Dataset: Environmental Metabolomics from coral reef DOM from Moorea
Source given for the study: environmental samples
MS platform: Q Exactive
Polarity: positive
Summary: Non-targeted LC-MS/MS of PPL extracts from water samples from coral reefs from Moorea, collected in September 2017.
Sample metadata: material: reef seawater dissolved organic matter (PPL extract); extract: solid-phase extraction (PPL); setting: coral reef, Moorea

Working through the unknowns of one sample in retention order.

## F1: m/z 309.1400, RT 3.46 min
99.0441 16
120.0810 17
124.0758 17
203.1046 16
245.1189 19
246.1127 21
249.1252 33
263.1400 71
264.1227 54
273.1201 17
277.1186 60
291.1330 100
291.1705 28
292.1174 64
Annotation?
Probably not a sample metabolite as such: calcium adduct ion, CaC10H27N3O3S+. (p = 0.53)

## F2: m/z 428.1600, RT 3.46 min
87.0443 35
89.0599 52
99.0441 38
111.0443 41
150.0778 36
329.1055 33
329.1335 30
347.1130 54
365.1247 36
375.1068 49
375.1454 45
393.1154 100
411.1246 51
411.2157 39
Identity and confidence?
Likely metal adduct ion. This scan alone may not settle the call. (p = 0.73)

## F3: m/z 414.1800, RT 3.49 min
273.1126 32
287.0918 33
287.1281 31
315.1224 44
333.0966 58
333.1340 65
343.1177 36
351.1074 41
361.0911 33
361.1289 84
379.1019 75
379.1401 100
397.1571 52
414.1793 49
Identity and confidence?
Likely metal adduct ion. (p = 0.75)

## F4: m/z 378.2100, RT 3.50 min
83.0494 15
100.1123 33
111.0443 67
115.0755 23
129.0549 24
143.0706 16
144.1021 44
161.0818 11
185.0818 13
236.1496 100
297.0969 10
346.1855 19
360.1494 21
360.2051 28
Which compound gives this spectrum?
Low-mass fragments fit 144.1021 C7H14NO2+, 143.0706 C7H11O3+, 129.0549 C6H9O3+, 115.0755 C6H11O2+, 111.0443 C6H7O2+, 100.1123 C6H14N+, 83.0494 C5H7O+.

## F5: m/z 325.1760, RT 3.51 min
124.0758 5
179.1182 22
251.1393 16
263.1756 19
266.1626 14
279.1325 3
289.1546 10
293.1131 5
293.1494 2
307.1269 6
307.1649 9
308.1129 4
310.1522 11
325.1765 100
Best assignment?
Ion formula probably C16H25N2O5+. This scan alone may not settle the call. (p = 0.89).
Assigned peaks: 124.0758 C7H10NO+; 179.1182 C10H15N2O+; 251.1393 C13H19N2O3+ (C3H6O2 lost); 263.1756 C15H23N2O2+ (CH2O3 lost); 266.1626 C14H22N2O3+•; 289.1546 C16H21N2O3+ (2 H2O lost); 293.1494 C15H21N2O4+ (CH4O lost); 307.1649 C16H23N2O4+ (H2O lost); 310.1522 C15H22N2O5+•; 325.1765 C16H25N2O5+ precursor

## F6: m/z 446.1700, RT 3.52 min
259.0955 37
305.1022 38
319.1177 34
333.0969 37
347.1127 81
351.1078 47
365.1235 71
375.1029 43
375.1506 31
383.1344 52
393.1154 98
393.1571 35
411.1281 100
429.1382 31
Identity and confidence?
No annotation.

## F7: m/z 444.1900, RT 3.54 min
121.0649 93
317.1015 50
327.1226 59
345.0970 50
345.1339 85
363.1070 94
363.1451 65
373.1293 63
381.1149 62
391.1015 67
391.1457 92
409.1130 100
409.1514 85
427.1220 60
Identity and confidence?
Low-mass fragments fit 121.0649 C8H9O+.

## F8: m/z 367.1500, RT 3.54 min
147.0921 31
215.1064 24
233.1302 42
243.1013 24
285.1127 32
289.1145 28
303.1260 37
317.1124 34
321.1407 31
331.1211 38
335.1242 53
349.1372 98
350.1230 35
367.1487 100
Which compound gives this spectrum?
C17H23N2O7+; most likely C17H22N2O7 as [M+H]+. No structure assigned. This scan alone may not settle the call. (p = 0.84).
Assigned peaks: 147.0921 C9H11N2+; 215.1064 C14H15O2+; 243.1013 C15H15O3+; 335.1242 C16H19N2O6+ (CH4O lost); 350.1230 C17H20NO7+ (NH3 lost); 367.1487 C17H23N2O7+ precursor

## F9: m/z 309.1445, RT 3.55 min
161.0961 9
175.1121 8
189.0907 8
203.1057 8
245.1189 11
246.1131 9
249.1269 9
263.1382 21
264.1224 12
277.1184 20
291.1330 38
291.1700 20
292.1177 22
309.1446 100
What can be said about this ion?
Ion formula C15H21N2O5+; adduct and structure open. This scan alone may not settle the call. (p = 0.97).
Assigned peaks: 161.0961 C11H13O+; 175.1121 C12H15O+; 189.0907 C12H13O2+; 246.1131 C14H16NO3+ (CH5NO2 lost); 277.1184 C14H17N2O4+ (CH4O lost); 292.1177 C15H18NO5+ (NH3 lost); 309.1446 C15H21N2O5+ precursor

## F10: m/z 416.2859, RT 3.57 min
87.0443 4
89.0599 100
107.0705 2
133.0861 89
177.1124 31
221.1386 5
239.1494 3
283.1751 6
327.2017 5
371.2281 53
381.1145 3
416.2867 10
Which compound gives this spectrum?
C18H42NO9+; most likely C18H38O9 as [M+NH4]+. No structure assigned. Likely class: Organooxygen compounds. (p = 0.84).
Ranked candidates for C18H38O9 [M+NH4]+: 3,6,9,12,15,18,21,24-octaoxahexacosan-1-ol, CCOCCOCCOCCOCCOCCOCCOCCOCCO: 0.41; not listed: 0.59
Assigned peaks: 89.0599 C4H9O2+; 133.0861 C6H13O3+; 177.1124 C8H17O4+; 221.1386 C10H21O5+; 283.1751 C12H27O7+; 327.2017 C14H31O8+ (C4H11NO lost); 371.2281 C16H35O9+ (C2H7N lost); 416.2867 C18H42NO9+ precursor

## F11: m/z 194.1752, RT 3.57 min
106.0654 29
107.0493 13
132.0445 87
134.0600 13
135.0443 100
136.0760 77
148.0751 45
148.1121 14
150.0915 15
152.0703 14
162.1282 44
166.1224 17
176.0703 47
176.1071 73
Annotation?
Unknown.

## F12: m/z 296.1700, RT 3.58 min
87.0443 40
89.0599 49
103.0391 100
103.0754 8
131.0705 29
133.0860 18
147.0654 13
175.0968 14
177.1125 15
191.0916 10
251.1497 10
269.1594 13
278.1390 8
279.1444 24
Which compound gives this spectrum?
Tentatively 1,4,7,10,13,16-hexaoxacyclooctadecan-2-one, O=C1COCCOCCOCCOCCOCCO1 (C12H22O7, [M+NH4]+). (p = 0.66).
Ranked candidates for C12H22O7 [M+NH4]+: 1,4,7,10,13,16-hexaoxacyclooctadecan-2-one, O=C1COCCOCCOCCOCCOCCO1: 0.66; not listed: 0.34
Assigned peaks: 87.0443 C4H7O2+; 89.0599 C4H9O2+; 103.0391 C4H7O3+; 103.0754 C5H11O2+; 131.0705 C6H11O3+; 133.0860 C6H13O3+; 147.0654 C6H11O4+; 175.0968 C8H15O4+; 177.1125 C8H17O4+; 191.0916 C8H15O5+; 251.1497 C11H23O6+ (CH3NO lost); 269.1594 C11H25O7+ (HCN lost); 279.1444 C12H23O7+ (NH3 lost)

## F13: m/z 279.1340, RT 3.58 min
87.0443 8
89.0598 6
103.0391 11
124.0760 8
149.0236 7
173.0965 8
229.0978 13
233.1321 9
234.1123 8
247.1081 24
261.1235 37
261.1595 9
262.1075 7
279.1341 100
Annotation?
Ion formula probably C14H19N2O4+. This scan alone may not settle the call. (p = 0.90).
Assigned peaks: 87.0443 C4H7O2+; 103.0391 C4H7O3+; 124.0760 C7H10NO+; 149.0236 C8H5O3+; 173.0965 C12H13O+; 229.0978 C13H13N2O2+ (CH6O2 lost); 234.1123 C13H16NO3+ (CH3NO lost); 247.1081 C13H15N2O3+ (CH4O lost); 261.1235 C14H17N2O3+ (H2O lost); 262.1075 C14H16NO4+ (NH3 lost); 279.1341 C14H19N2O4+ precursor

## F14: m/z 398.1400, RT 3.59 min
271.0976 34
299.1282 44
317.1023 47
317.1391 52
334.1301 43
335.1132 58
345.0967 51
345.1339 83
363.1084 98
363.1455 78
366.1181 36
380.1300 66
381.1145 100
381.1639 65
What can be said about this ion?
Mass differences fit NH3 to 381.1145, H2O to 380.1300.

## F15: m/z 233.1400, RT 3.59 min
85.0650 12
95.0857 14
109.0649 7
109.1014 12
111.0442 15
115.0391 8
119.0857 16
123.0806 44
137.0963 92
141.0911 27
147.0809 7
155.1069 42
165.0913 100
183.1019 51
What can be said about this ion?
Low-mass fragments fit 165.0913 C10H13O2+, 155.1069 C9H15O2+, 141.0911 C8H13O2+, 115.0391 C5H7O3+, 109.1014 C8H13+, 95.0857 C7H11+, 85.0650 C5H9O+.

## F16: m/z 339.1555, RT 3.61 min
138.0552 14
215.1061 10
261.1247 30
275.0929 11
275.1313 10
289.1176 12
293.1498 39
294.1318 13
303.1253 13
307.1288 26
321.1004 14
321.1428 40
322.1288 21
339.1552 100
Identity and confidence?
Ion formula C16H23N2O6+; adduct and structure open. (p = 0.98).
Assigned peaks: 138.0552 C7H8NO2+; 215.1061 C14H15O2+; 261.1247 C14H17N2O3+ (C2H6O3 lost); 293.1498 C15H21N2O4+ (CH2O2 lost); 307.1288 C15H19N2O5+ (CH4O lost); 322.1288 C16H20NO6+ (NH3 lost); 339.1552 C16H23N2O6+ precursor

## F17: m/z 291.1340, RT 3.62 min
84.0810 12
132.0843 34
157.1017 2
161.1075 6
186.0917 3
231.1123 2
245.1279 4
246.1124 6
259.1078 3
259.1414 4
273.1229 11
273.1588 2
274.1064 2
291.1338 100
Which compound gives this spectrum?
Ion formula probably C15H19N2O4+. This scan alone may not settle the call. (p = 0.78).
Assigned peaks: 84.0810 C5H10N+; 157.1017 C12H13+; 161.1075 C10H13N2+; 186.0917 C12H12NO+; 231.1123 C13H15N2O2+ (C2H4O2 lost); 245.1279 C14H17N2O2+ (CH2O2 lost); 246.1124 C14H16NO3+ (CH3NO lost); 259.1078 C14H15N2O3+ (CH4O lost); 273.1229 C15H17N2O3+ (H2O lost); 291.1338 C15H19N2O4+ precursor

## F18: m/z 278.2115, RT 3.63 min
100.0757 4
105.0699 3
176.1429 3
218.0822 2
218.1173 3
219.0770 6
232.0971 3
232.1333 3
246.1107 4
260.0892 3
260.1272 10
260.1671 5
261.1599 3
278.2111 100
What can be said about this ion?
Low-mass fragments fit 105.0699 C8H9+, 100.0757 C5H10NO+.

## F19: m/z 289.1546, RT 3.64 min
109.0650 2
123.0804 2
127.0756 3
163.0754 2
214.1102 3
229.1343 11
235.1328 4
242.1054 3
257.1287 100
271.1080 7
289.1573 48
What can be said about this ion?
Tentatively COC(=O)c1ccc(C)cc1C1=NC(C)(C(C)C)C(=O)N1 (C16H20N2O3, [M+H]+). (p = 0.61).
Ranked candidates for C16H20N2O3 [M+H]+: COC(=O)c1ccc(C)cc1C1=NC(C)(C(C)C)C(=O)N1: 0.61; Imazamethabenz methyl (meta), COC(=O)c1cc(C)ccc1C1=NC(C)(C(C)C)C(=O)N1: 0.16; Rollipyrrole, C=CC1=C(C)C(=O)NC1(C=C1NC(=O)C(CC)=C1C)OC: 0.06; CCC1=C(C)C(=O)NC1=Cc1[nH]c(C)c(C(=O)OC)c1C: 0.04; not listed: 0.13
Assigned peaks: 229.1343 C14H17N2O+ (C2H4O2 lost); 257.1287 C15H17N2O2+ (CH4O lost); 289.1573 C16H21N2O3+ precursor

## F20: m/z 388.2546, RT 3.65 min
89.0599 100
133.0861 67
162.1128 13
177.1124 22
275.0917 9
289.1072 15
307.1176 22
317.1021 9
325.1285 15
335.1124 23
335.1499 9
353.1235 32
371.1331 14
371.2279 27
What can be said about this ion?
Tentatively Octaethylene glycol, OCCOCCOCCOCCOCCOCCOCCOCCO (C16H34O9, [M+NH4]+). Likely class: Organooxygen compounds. (p = 0.59).
Ranked candidates for C16H34O9 [M+NH4]+: Octaethylene glycol, OCCOCCOCCOCCOCCOCCOCCOCCO: 0.59; not listed: 0.41
Assigned peaks: 89.0599 C4H9O2+; 133.0861 C6H13O3+; 162.1128 C7H16NO3+; 177.1124 C8H17O4+; 371.2279 C16H35O9+ (NH3 lost)

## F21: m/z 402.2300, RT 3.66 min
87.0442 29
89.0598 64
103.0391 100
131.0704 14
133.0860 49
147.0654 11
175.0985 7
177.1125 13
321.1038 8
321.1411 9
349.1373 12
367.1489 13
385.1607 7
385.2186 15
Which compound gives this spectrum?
Low-mass fragments fit 147.0654 C6H11O4+, 133.0860 C6H13O3+, 131.0704 C6H11O3+, 103.0391 C4H7O3+, 89.0598 C4H9O2+, 87.0442 C4H7O2+. Possible markers: 133.0860 (polyethylene glycol unit), 89.0598 (polyethylene glycol unit).

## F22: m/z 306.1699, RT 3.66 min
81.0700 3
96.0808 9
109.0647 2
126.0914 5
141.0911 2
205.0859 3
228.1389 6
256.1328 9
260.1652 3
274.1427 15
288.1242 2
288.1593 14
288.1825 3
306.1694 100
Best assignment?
C17H24NO4+; most likely C17H23NO4 as [M+H]+. No structure assigned. (p = 0.86).
Assigned peaks: 81.0700 C6H9+; 96.0808 C6H10N+; 109.0647 C7H9O+; 126.0914 C7H12NO+; 141.0911 C8H13O2+; 205.0859 C12H13O3+; 228.1389 C15H18NO+ (C2H6O3 lost); 256.1328 C16H18NO2+ (CH6O2 lost); 260.1652 C16H22NO2+ (CH2O2 lost); 288.1593 C17H22NO3+ (H2O lost); 306.1694 C17H24NO4+ precursor

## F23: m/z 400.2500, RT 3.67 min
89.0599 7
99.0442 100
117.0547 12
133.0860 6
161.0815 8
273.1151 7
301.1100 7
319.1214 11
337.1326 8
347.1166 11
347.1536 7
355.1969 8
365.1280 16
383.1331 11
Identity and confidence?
Low-mass fragments fit 161.0815 C7H13O4+, 133.0860 C6H13O3+, 117.0547 C5H9O3+, 99.0442 C5H7O2+, 89.0599 C4H9O2+.

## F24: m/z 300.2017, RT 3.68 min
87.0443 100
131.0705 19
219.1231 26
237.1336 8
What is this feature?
Tentatively Hexaethylene glycol, OCCOCCOCCOCCOCCOCCO (C12H26O7, [M+NH4]+). (p = 0.61).
Ranked candidates for C12H26O7 [M+NH4]+: Hexaethylene glycol, OCCOCCOCCOCCOCCOCCO: 0.61; not listed: 0.39
Assigned peaks: 87.0443 C4H7O2+; 131.0705 C6H11O3+; 219.1231 C10H19O5+ (C2H11NO2 lost); 237.1336 C10H21O6+ (C2H9NO lost)

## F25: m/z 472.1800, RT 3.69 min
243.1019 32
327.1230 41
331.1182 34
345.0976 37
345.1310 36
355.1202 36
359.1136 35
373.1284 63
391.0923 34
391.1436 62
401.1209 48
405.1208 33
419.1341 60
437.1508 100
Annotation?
C21H30NO11+; most likely C21H26O11 as [M+NH4]+. No structure assigned. (p = 0.93).
Assigned peaks: 243.1019 C15H15O3+; 327.1230 C19H19O5+; 331.1182 C18H19O6+; 345.0976 C18H17O7+; 359.1136 C19H19O7+; 373.1284 C20H21O7+ (CH9NO4 lost); 419.1341 C21H23O9+ (2 H2O + NH3 lost)

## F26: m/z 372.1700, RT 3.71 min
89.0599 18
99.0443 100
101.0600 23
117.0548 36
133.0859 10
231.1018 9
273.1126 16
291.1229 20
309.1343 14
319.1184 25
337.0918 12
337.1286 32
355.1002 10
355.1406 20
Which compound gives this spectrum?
Likely metal adduct ion. This scan alone may not settle the call. (p = 0.78)

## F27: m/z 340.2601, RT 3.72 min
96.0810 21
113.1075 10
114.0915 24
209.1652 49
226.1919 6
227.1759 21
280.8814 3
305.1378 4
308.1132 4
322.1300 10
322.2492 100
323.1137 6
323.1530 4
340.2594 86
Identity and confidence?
Tentatively O=C1CCCCCNC(=O)CCCCCNC(=O)CCCCCN1 (C18H33N3O3, [M+H]+). Likely class: Lactams. (p = 0.68).
Ranked candidates: O=C1CCCCCNC(=O)CCCCCNC(=O)CCCCCN1 as [M+H]+: 0.68; 6-[6-(6-aminohexanoylamino)hexanoylamino]hexanoic acid, NCCCCCC(=O)NCCCCCC(=O)NCCCCCC(=O)O as [M+H-H2O]+: 0.03; not listed: 0.29
Assigned peaks: 96.0810 C6H10N+; 113.1075 C6H13N2+; 114.0915 C6H12NO+; 209.1652 C12H21N2O+; 226.1919 C12H24N3O+; 227.1759 C12H23N2O2+; 322.2492 C18H32N3O2+ (H2O lost); 340.2594 C18H34N3O3+ precursor

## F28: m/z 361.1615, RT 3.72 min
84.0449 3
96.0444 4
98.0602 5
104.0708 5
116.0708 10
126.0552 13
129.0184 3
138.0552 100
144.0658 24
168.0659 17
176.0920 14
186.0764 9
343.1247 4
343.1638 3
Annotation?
Ion formula probably C15H25N2O8+. (p = 0.62).
Ranked candidates: COC(=O)C(C)NC(=O)C(C)OC1C(O)C2COC(O2)C1NC(C)=O as [M+H]+ (in silico): 0.09; COC(=O)C(C)NC(=O)C(C)OC1C(O)C(CO)OC(O)C1NC(C)=O as [M+H-H2O]+ (in silico): 0.04; not listed: 0.87
Assigned peaks: 96.0444 C5H6NO+; 98.0602 C5H8NO+; 104.0708 C4H10NO2+; 116.0708 C5H10NO2+; 126.0552 C6H8NO2+; 138.0552 C7H8NO2+; 144.0658 C6H10NO3+; 168.0659 C8H10NO3+; 176.0920 C7H14NO4+; 186.0764 C8H12NO4+

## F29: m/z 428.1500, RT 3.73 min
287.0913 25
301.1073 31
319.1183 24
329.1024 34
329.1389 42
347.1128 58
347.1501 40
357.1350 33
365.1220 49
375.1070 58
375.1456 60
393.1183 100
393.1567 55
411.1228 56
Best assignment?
Mass differences fit NH3 to 411.1228.
